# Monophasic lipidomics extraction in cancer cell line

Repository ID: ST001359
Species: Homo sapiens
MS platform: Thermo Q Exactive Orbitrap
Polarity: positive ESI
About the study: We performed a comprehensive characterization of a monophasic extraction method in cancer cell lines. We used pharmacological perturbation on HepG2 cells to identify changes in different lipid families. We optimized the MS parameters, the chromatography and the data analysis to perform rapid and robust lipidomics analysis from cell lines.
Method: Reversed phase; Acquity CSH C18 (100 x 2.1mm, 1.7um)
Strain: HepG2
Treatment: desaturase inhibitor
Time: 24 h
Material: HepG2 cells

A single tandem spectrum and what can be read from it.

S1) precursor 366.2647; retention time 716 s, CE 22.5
strong (>30%): 88.1121 [C5H14N+]
What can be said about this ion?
Ion formula probably C21H36NO4+. Confidence 0.54.
Candidates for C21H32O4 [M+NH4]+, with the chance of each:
0.11 CC(=O)C1(O)CCC2C3CCC4CC(O)CCC4(C)C3C(=O)CC21C
0.89 other
